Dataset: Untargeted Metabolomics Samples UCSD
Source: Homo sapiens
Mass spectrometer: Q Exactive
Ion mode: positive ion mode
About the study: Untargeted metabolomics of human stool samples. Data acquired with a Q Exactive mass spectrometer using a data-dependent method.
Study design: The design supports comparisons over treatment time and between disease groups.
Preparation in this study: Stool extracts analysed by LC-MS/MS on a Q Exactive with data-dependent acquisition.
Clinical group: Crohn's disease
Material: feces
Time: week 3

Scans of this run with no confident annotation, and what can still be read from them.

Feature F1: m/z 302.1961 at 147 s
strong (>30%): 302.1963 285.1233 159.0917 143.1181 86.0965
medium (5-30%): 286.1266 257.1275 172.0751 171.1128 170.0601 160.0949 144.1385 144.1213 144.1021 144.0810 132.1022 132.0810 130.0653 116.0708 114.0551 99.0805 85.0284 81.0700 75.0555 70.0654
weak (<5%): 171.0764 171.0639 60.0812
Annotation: Ion formula C15H28NO5+; adduct and structure open. This scan alone may not settle the call. Some main peaks are unassigned, so the spectrum may be mixed.

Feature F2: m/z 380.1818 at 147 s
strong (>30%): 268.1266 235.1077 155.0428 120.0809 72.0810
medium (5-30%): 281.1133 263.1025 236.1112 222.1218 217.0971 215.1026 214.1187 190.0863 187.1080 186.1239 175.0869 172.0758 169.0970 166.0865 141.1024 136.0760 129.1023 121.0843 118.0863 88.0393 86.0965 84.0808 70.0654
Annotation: [M+H]+ of C18H25N3O6; a weak lead is Asp-Val-Phe, CC(C)C(NC(=O)C(N)CC(=O)O)C(=O)NC(Cc1ccccc1)C(=O)O or something close to it.
Fragment ions: 70.0654 C4H8N+; 72.0810 C4H10N+; 84.0808 C5H10N+; 86.0965 C5H12N+; 88.0393 C3H6NO2+; 118.0863 C5H12NO2+; 120.0809 C8H10N+; 129.1023 C6H13N2O+; 136.0760 C8H10NO+; 141.1024 C7H13N2O+; 166.0865 C9H12NO2+; 169.0970 C8H13N2O2+; 172.0758 C11H10NO+; 175.0869 C10H11N2O+; 186.1239 C8H16N3O2+; 187.1080 C8H15N2O3+; 190.0863 C11H12NO2+; 214.1187 C9H16N3O3+; 215.1026 C9H15N2O4+; 217.0971 C12H13N2O2+; 235.1077 C12H15N2O3+; 263.1025 C13H15N2O4+; 281.1133 C13H17N2O5+ (loss of C5H9NO)
Candidates for C18H25N3O6 [M+H]+, with the chance of each: Val-Asp-Phe, CC(C)C(N)C(=O)NC(CC(=O)O)C(=O)NC(Cc1ccccc1)C(=O)O: 0.30; Asp-Val-Phe, CC(C)C(NC(=O)C(N)CC(=O)O)C(=O)NC(Cc1ccccc1)C(=O)O: 0.04; other: 0.66

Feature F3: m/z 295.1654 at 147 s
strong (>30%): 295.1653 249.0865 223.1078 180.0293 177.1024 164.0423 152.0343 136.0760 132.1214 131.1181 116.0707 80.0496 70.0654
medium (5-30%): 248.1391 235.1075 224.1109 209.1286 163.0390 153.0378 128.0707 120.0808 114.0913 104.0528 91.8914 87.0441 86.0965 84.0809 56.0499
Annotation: C15H23N2O4+; most likely C15H22N2O4 as [M+H]+. No structure assigned. This scan alone may not settle the call.
Fragment ions: 56.0499 C3H6N+; 70.0654 C4H8N+; 80.0496 C5H6N+; 84.0809 C5H10N+; 86.0965 C5H12N+; 87.0441 C4H7O2+; 114.0913 C6H12NO+; 116.0707 C5H10NO2+; 120.0808 C8H10N+; 128.0707 C6H10NO2+; 131.1181 C6H15N2O+; 136.0760 C8H10NO+; 152.0343 C7H6NO3+; 163.0390 C9H7O3+; 177.1024 C10H13N2O+; 180.0293 C8H6NO4+; 209.1286 C11H17N2O2+ (loss of C4H6O2); 223.1078 C11H15N2O3+ (loss of C4H8O); 235.1075 C12H15N2O3+ (loss of C3H8O); 295.1653 C15H23N2O4+ precursor

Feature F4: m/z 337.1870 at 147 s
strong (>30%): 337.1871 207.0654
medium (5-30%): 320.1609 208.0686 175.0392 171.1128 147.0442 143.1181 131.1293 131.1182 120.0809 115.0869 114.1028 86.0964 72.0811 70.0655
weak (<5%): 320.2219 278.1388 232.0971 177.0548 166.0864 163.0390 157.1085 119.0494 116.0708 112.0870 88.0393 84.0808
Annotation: Likely Sinapoylagmatine, COc1cc(C=CC(=O)NCCCCN=C(N)N)cc(OC)c1O or a close isomer (C16H24N4O4, [M+H]+).
Fragment ions: 70.0655 C4H8N+; 72.0811 C4H10N+; 86.0964 C5H12N+; 114.1028 C5H12N3+; 115.0869 C5H11N2O+; 120.0809 C8H10N+; 131.1182 C6H15N2O+; 131.1293 C5H15N4+; 143.1181 C7H15N2O+; 147.0442 C9H7O2+; 163.0390 C9H7O3+; 166.0864 C9H12NO2+; 171.1128 C8H15N2O2+; 175.0392 C10H7O3+; 207.0654 C11H11O4+; 232.0971 C13H14NO3+; 278.1388 C15H20NO4+ (loss of CH5N3); 320.1609 C16H22N3O4+ (loss of NH3); 337.1871 C16H25N4O4+ precursor
Candidates for C16H24N4O4 [M+H]+, with the chance of each: Sinapoylagmatine, COc1cc(C=CC(=O)NCCCCN=C(N)N)cc(OC)c1O: 0.33; other: 0.67

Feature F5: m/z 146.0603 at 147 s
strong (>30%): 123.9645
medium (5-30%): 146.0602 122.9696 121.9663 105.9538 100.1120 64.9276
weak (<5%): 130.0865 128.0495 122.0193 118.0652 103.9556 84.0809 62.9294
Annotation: Tentative composition C9H8NO+. Some main peaks are unassigned, so the spectrum may be mixed.

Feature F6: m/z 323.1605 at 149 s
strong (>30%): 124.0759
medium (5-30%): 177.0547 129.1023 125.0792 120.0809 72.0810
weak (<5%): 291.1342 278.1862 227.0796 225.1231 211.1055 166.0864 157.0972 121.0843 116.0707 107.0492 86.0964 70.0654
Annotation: Tentative composition C16H23N2O5+. This scan alone may not settle the call.
Fragment ions: 72.0810 C4H10N+; 120.0809 C8H10N+; 124.0759 C7H10NO+; 129.1023 C6H13N2O+; 177.0547 C10H9O3+

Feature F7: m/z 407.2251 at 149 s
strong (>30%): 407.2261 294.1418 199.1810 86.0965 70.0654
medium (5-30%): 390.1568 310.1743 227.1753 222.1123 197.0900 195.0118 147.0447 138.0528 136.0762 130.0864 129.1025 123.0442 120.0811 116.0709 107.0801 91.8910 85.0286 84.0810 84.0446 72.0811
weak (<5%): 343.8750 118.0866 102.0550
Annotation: C18H32N4NaO5+; most likely C18H32N4O5 as [M+Na]+. No structure assigned. Class: Polypeptides. Another ion of the same compound would help confirm this.
Fragment ions: 70.0654 C4H8N+; 72.0811 C4H10N+; 84.0446 C4H6NO+; 84.0810 C5H10N+; 85.0286 C4H5O2+; 86.0965 C5H12N+; 102.0550 C4H8NO2+; 116.0709 C5H10NO2+; 118.0866 C5H12NO2+; 120.0811 C8H10N+; 123.0442 C7H7O2+; 129.1025 C6H13N2O+; 130.0864 C6H12NO2+; 136.0762 C8H10NO+; 138.0528 C5H9NNaO2+; 147.0447 C9H7O2+; 195.0118 C4H4N4NaO4+; 197.0900 C7H14N2NaO3+; 199.1810 C11H23N2O+; 222.1123 C12H16NO3+; 227.1753 C12H23N2O2+; 294.1418 C12H21N3NaO4+; 310.1743 C13H25N3NaO4+ (loss of C5H7NO); 407.2261 C18H32N4NaO5+ precursor

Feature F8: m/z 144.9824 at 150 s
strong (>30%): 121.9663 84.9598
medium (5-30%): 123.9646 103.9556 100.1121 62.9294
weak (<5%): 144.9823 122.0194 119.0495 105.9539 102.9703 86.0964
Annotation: Likely inorganic or metal-containing ion.

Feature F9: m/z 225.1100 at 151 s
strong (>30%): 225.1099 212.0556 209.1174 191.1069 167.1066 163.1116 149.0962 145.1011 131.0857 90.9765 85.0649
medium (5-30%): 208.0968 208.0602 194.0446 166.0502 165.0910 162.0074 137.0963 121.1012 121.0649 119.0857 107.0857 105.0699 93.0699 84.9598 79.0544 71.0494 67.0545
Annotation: C10H18NaO4+; most likely C10H18O4 as [M+Na]+. No structure assigned. Another ion of the same compound would help confirm this.
Fragment ions: 67.0545 C5H7+; 71.0494 C4H7O+; 79.0544 C6H7+; 85.0649 C5H9O+; 93.0699 C7H9+; 105.0699 C8H9+; 107.0857 C8H11+; 119.0857 C9H11+; 121.0649 C8H9O+; 121.1012 C9H13+; 131.0857 C10H11+ (loss of H7NaO4); 137.0963 C9H13O+ (loss of CH5NaO3); 149.0962 C10H13O+ (loss of H5NaO3); 165.0910 C10H13O2+ (loss of H5NaO2); 167.1066 C10H15O2+ (loss of H3NaO2); 225.1099 C10H18NaO4+ precursor

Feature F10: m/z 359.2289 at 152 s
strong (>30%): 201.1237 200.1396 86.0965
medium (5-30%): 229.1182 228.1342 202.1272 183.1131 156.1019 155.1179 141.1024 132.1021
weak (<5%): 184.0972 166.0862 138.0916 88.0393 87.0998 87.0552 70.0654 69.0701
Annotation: [M+H]+ of C16H30N4O5; a weak lead is Asn-Leu-Ile, CCC(C)C(NC(=O)C(CC(C)C)NC(=O)C(N)CC(N)=O)C(=O)O or something close to it.
Fragment ions: 86.0965 C5H12N+; 88.0393 C3H6NO2+; 132.1021 C6H14NO2+; 141.1024 C7H13N2O+; 155.1179 C8H15N2O+; 156.1019 C8H14NO2+; 183.1131 C9H15N2O2+; 200.1396 C9H18N3O2+; 201.1237 C9H17N2O3+; 228.1342 C10H18N3O3+; 229.1182 C10H17N2O4+

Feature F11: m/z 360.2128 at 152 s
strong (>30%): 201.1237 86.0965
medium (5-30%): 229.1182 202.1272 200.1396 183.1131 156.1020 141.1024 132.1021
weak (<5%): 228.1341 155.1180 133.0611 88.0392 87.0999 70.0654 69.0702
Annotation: [M+H]+ of C16H29N3O6; a weak lead is Asp-Leu-Ile, CCC(C)C(NC(=O)C(CC(C)C)NC(=O)C(N)CC(=O)O)C(=O)O or something close to it.
Fragment ions: 86.0965 C5H12N+; 88.0392 C3H6NO2+; 132.1021 C6H14NO2+; 141.1024 C7H13N2O+; 156.1020 C8H14NO2+; 183.1131 C9H15N2O2+; 200.1396 C9H18N3O2+; 201.1237 C9H17N2O3+; 228.1341 C10H18N3O3+; 229.1182 C10H17N2O4+
Candidates for C16H29N3O6 [M+H]+, with the chance of each: Asp-Ile-Ile, CCC(C)C(NC(=O)C(NC(=O)C(N)CC(=O)O)C(C)CC)C(=O)O: 0.11; Asp-Leu-Ile, CCC(C)C(NC(=O)C(CC(C)C)NC(=O)C(N)CC(=O)O)C(=O)O: 0.08; Asp-Leu-Leu, CC(C)CC(NC(=O)C(CC(C)C)NC(=O)C(N)CC(=O)O)C(=O)O: 0.07; Asp-Ile-Leu, CCC(C)C(NC(=O)C(N)CC(=O)O)C(=O)NC(CC(C)C)C(=O)O: 0.07; other: 0.67

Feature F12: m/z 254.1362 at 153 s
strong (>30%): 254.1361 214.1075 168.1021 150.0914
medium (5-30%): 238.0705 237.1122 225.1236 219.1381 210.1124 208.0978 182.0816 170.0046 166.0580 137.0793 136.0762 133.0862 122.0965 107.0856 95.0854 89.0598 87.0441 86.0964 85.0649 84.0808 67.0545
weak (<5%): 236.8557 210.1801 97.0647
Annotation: C11H21NNaO4+; most likely C11H21NO4 as [M+Na]+. No structure assigned. Another ion of the same compound would help confirm this.
Fragment ions: 67.0545 C5H7+; 84.0808 C5H10N+; 85.0649 C5H9O+; 86.0964 C5H12N+; 87.0441 C4H7O2+; 89.0598 C4H9O2+; 95.0854 C7H11+; 97.0647 C6H9O+; 107.0856 C8H11+; 122.0965 C8H12N+; 133.0862 C6H13O3+; 136.0762 C8H10NO+; 150.0914 C9H12NO+; 168.1021 C9H14NO2+ (loss of C2H7NaO2); 254.1361 C11H21NNaO4+ precursor

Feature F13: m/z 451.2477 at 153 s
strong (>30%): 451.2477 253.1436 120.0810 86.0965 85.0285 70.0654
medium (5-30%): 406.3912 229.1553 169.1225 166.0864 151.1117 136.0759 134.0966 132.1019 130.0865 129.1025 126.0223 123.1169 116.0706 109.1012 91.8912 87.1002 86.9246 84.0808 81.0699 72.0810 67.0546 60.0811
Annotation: Low-mass fragments fit 169.1225 C10H17O2+, 166.0864 C9H12NO2+, 151.1117 C10H15O+, 136.0759 C8H10NO+, 134.0966 C9H12N+, 132.1019 C6H14NO2+, 130.0865 C6H12NO2+, 129.1025 C6H13N2O+, 123.1169 C9H15+, 120.0810 C8H10N+, 116.0706 C5H10NO2+, 109.1012 C8H13+, 86.0965 C5H12N+, 85.0285 C4H5O2+, 84.0808 C5H10N+, 81.0699 C6H9+, 72.0810 C4H10N+, 70.0654 C4H8N+, 67.0546 C5H7+, 60.0811 C3H10N+. Possible markers: 136.0759 (tyrosine immonium), 120.0810 (phenylalanine immonium), 86.0965 (leucine or isoleucine immonium).

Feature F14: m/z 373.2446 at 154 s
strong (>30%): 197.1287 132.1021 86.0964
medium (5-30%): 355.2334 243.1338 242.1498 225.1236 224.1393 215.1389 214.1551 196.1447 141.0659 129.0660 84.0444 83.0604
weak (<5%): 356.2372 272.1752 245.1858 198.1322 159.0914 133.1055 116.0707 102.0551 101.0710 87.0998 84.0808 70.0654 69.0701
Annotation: [M+H]+ of C17H32N4O5; a weak lead is Gln-Leu-Ile, CCC(C)C(NC(=O)C(CC(C)C)NC(=O)C(N)CCC(N)=O)C(=O)O or something close to it.
Fragment ions: 83.0604 C4H7N2+; 84.0444 C4H6NO+; 86.0964 C5H12N+; 102.0551 C4H8NO2+; 129.0660 C5H9N2O2+; 132.1021 C6H14NO2+; 141.0659 C6H9N2O2+; 196.1447 C10H18N3O+; 197.1287 C10H17N2O2+; 214.1551 C10H20N3O2+; 215.1389 C10H19N2O3+; 224.1393 C11H18N3O2+; 225.1236 C11H17N2O3+; 242.1498 C11H20N3O3+; 243.1338 C11H19N2O4+; 355.2334 C17H31N4O4+ (loss of H2O)

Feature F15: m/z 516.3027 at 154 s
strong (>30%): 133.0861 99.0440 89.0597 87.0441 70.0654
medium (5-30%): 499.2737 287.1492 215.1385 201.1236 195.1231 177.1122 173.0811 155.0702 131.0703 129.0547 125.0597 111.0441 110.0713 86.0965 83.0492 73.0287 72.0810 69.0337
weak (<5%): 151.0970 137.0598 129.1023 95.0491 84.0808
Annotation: Tentative composition C22H46NO12+.
Fragment ions: 69.0337 C4H5O+; 73.0287 C3H5O2+; 83.0492 C5H7O+; 87.0441 C4H7O2+; 89.0597 C4H9O2+; 95.0491 C6H7O+; 99.0440 C5H7O2+; 111.0441 C6H7O2+; 125.0597 C7H9O2+; 129.0547 C6H9O3+; 131.0703 C6H11O3+; 133.0861 C6H13O3+; 137.0598 C8H9O2+; 151.0970 C6H15O4+; 155.0702 C8H11O3+; 173.0811 C8H13O4+; 177.1122 C8H17O4+; 195.1231 C8H19O5+

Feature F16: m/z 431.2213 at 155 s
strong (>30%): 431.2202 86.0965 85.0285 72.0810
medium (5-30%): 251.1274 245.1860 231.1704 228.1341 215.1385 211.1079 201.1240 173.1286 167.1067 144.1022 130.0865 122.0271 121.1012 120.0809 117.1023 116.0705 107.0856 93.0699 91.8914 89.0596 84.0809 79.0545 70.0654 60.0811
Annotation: Low-mass fragments fit 173.1286 C8H17N2O2+, 167.1067 C10H15O2+, 144.1022 C7H14NO2+, 130.0865 C6H12NO2+, 121.1012 C9H13+, 120.0809 C8H10N+, 117.1023 C5H13N2O+, 116.0705 C5H10NO2+, 107.0856 C8H11+, 93.0699 C7H9+, 89.0596 C4H9O2+, 86.0965 C5H12N+, 85.0285 C4H5O2+, 84.0809 C5H10N+, 79.0545 C6H7+, 72.0810 C4H10N+, 70.0654 C4H8N+, 60.0811 C3H10N+. Possible markers: 86.0965 (leucine or isoleucine immonium), 85.0285 (the acylcarnitine marker), 70.0654 (proline immonium). Candidate ion formulas, none certain: C20H35N2O6S+ 0.25.

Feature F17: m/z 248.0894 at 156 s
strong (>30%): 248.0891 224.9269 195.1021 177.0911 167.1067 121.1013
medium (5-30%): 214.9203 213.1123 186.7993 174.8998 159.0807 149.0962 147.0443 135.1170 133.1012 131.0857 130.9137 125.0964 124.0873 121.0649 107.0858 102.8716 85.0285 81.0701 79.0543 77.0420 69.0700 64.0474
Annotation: Tentative composition C11H15NNaO4+. Another ion of the same compound would help confirm this.
Fragment ions: 69.0700 C5H9+; 79.0543 C6H7+; 81.0701 C6H9+; 85.0285 C4H5O2+; 107.0858 C8H11+; 121.0649 C8H9O+; 121.1013 C9H13+; 125.0964 C8H13O+; 131.0857 C10H11+; 133.1012 C10H13+; 135.1170 C10H15+; 147.0443 C9H7O2+; 149.0962 C10H13O+ (loss of CH2NNaO3); 159.0807 C11H11O+ (loss of H4NNaO3); 167.1067 C10H15O2+ (loss of CNNaO2); 177.0911 C11H13O2+ (loss of H2NNaO2); 195.1021 C11H15O3+ (loss of NNaO); 248.0891 C11H15NNaO4+ precursor

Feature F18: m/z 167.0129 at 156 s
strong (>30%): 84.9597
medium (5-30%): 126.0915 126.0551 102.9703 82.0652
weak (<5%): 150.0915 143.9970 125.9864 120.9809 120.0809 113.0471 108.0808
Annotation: Likely inorganic or metal-containing ion.

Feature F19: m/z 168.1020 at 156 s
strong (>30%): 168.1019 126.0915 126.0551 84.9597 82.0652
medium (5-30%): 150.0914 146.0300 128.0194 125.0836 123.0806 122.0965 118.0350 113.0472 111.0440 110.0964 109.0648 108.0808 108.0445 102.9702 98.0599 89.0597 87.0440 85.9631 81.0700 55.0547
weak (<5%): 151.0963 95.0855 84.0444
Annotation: Ion formula C9H14NO2+; adduct and structure open.
Fragment ions: 55.0547 C4H7+; 81.0700 C6H9+ (loss of C3H5NO2); 82.0652 C5H8N+ (loss of C4H6O2); 84.0444 C4H6NO+ (loss of C5H8O); 87.0440 C4H7O2+ (loss of C5H7N); 95.0855 C7H11+ (loss of C2H3NO2); 98.0599 C5H8NO+ (loss of C4H6O); 108.0445 C6H6NO+ (loss of C3H8O); 108.0808 C7H10N+ (loss of C2H4O2); 109.0648 C7H9O+ (loss of C2H5NO); 110.0964 C7H12N+ (loss of C2H2O2); 111.0440 C6H7O2+ (loss of C3H7N); 122.0965 C8H12N+ (loss of CH2O2); 123.0806 C8H11O+ (loss of CH3NO); 126.0551 C6H8NO2+ (loss of C3H6); 126.0915 C7H12NO+ (loss of C2H2O); 150.0914 C9H12NO+ (loss of H2O); 168.1019 C9H14NO2+ precursor
